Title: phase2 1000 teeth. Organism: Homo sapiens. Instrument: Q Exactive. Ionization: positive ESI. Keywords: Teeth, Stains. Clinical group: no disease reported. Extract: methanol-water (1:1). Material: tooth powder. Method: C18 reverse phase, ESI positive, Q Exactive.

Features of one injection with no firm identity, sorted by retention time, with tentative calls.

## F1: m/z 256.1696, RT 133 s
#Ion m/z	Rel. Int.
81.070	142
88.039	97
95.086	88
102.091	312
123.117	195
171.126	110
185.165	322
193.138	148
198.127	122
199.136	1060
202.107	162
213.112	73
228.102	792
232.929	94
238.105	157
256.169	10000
Ion formula probably C17H22NO+. Another ion of the same compound would help confirm this. Estimated probability 0.55.
Peaks: 81.070 C6H9+ | 95.086 C7H11+ | 102.091 C5H12NO+ | 123.117 C9H15+ | 198.127 C14H16N+ | 199.136 C14H17N+• | 256.169 precursor

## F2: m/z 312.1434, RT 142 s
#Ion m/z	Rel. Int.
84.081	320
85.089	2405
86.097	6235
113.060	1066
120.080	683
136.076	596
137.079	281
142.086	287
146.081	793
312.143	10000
Ion formula probably C15H22NO6+. A better scan would help confirm this. Estimated probability 0.90.
Peaks: 84.081 C5H10N+ | 86.097 C5H12N+ | 113.060 C6H9O2+ | 120.080 C8H10N+ | 136.076 C8H10NO+ | 142.086 C7H12NO2+ | 146.081 C6H12NO3+ | 312.143 precursor

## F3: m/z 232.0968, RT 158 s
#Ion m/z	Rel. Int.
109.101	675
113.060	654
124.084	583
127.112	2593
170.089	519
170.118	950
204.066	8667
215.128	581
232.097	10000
Ion formula probably C13H14NO3+. The call may need more than this one scan. Estimated probability 0.80.
Peaks: 113.060 C6H9O2+ | 204.066 C11H10NO3+ | 232.097 precursor

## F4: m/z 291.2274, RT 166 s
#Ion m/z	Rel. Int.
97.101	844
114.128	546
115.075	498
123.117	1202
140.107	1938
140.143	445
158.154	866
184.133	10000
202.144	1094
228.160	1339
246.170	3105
Mass differences fit C2H7N to 246.170. Fragments with one fitting formula: 158.154 C9H20NO+, 114.128 C7H16N+, 97.101 C7H13+. Candidate ion formulas, none certain: C14H31N2O4+ (80% of fragment height). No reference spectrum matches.

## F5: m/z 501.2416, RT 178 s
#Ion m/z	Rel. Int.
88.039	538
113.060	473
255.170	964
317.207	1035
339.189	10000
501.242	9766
Mass differences fit C6H10O5 to 339.189. Fragments with one fitting formula: 88.039 C3H6NO2+. No confident formula. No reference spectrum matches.

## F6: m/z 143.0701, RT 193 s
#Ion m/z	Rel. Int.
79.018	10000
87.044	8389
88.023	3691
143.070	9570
Ion C7H11O3+, likely [M+H]+ of C7H10O3; structure open. Estimated probability 0.71.
Possible structures for C7H10O3 [M+H]+ (probability): Glycidyl methacrylate, C=C(C)C(=O)OCC1CO1, p=13% | C#CCOC(=O)CC(C)O (in silico), p=13% | other, p=74%
Peaks: 79.018 C5H3O+ | 87.044 C4H7O2+ | 143.070 precursor

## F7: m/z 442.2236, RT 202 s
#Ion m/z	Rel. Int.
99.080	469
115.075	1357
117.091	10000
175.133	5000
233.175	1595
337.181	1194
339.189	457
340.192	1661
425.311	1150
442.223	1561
Ion C19H34N2NaO8+, likely [M+Na]+ of C19H34N2O8; structure open. The selected precursor is its M+1 isotope peak. Estimated probability 0.89.

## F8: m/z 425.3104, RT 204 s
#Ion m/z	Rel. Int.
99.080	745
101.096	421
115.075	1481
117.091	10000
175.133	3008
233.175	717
[M+H]+ of C21H44O8; best candidate, uncertain: PPG (7), CC(O)COC(C)COC(C)COC(C)COC(C)COC(C)COC(C)CO. Class: Organooxygen compounds. Estimated probability 0.69.
Possible structures for C21H44O8 [M+H]+ (probability): PPG (7), CC(O)COC(C)COC(C)COC(C)COC(C)COC(C)COC(C)CO, p=69% | CC(O)COCC(C)OCC(C)OCC(C)OCC(C)OCC(C)OCC(C)O, p=7% | OCCCOCCCOCCCOCCCOCCCOCCCOCCCO, p=6% | other, p=18%
Peaks: 99.080 C6H11O+ | 101.096 C6H13O+ | 115.075 C6H11O2+ | 117.091 C6H13O2+ | 175.133 C9H19O3+ | 233.175 C12H25O4+

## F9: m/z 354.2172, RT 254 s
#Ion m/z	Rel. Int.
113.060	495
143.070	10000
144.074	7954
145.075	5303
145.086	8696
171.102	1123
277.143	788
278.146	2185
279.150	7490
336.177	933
Fragments with one fitting formula: 145.086 C7H13O3+, 143.070 C7H11O3+. No confident formula. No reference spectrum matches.

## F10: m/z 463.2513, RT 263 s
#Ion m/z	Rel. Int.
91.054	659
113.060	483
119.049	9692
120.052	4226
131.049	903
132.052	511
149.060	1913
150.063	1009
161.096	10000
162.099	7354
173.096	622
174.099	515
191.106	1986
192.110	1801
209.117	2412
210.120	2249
Ion C25H36NO7+, likely [M+NH4]+ of C25H32O7; structure open. The selected precursor is its M+1 isotope peak. Estimated probability 0.70.

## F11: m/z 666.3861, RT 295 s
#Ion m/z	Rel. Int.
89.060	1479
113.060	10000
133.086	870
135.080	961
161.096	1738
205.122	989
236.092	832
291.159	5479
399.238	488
Ion C35H56NO11+, likely [M+NH4]+ of C35H52O11; structure open. Class: Benzene and substituted derivatives. Estimated probability 0.84.
Possible structures for C35H52O11 [M+NH4]+ (probability): C=C(C)C(=O)OCCOCCOCCOc1ccc(C(C)(C)c2ccc(OCCOCCOCCOCCOCCO)cc2)cc1 (in silico), p=8% | C=C(C)C(=O)OCCOCCOCCOCCOCCOCCOc1ccc(C(C)(C)c2ccc(OCCOCCO)cc2)cc1 (in silico), p=5% | other, p=87%
Peaks: 89.060 C4H9O2+ | 113.060 C6H9O2+ | 133.086 C6H13O3+ | 135.080 C9H11O+ | 161.096 C11H13O+ | 205.122 C13H17O2+ | 236.092 C12H14NO4+ | 291.159 C17H23O4+ | 399.238 C21H35O7+

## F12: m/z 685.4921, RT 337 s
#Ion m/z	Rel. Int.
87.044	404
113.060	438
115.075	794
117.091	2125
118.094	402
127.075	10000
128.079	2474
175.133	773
Fragments with one fitting formula: 127.075 C7H11O2+, 117.091 C6H13O2+, 115.075 C6H11O2+. No confident formula. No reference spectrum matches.

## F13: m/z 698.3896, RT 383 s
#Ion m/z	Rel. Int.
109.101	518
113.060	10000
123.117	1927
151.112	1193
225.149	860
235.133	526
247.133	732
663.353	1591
Mass differences fit H2O + NH3 to 663.353. Candidate ion formulas, none certain: C39H56NO10+ (100% of fragment height). Under C39H56NO10+: main product ions: 663.353 C39H51O9+, 247.133 C15H19O3+, 235.133 C14H19O3+, 225.149 C13H21O3+, 151.112 C10H15O+, 123.117 C9H15+, 113.060 C6H9O2+, 109.101 C8H13+. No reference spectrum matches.

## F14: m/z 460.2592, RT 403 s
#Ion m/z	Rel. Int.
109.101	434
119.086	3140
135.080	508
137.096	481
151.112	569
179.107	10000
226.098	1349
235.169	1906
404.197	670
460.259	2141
Ion C28H34N3O3+, likely [M+H]+ of C28H33N3O3; structure open. Estimated probability 0.75.
Peaks: 109.101 C8H13+ | 119.086 C9H11+ | 135.080 C9H11O+ | 137.096 C9H13O+ | 151.112 C10H15O+ | 179.107 C11H15O2+ | 226.098 C13H12N3O+ | 235.169 C15H23O2+ | 404.197 C24H26N3O3+ | 460.259 precursor

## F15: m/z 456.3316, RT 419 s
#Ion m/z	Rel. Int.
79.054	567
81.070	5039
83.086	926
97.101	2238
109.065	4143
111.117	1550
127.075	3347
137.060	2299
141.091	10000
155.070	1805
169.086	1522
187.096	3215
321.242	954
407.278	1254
Candidate ion formulas, none certain: C25H46NO6+ (98% of fragment height). Under C25H46NO6+: assigned ions: 407.278 C24H39O5+, 321.242 C20H33O3+, 187.096 C9H15O4+, 169.086 C9H13O3+, 155.070 C8H11O3+, 141.091 C8H13O2+, 137.060 C8H9O2+, 127.075 C7H11O2+, 111.117 C8H15+, 109.065 C7H9O+, 97.101 C7H13+, 83.086 C6H11+, 81.070 C6H9+, 79.054 C6H7+. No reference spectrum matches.
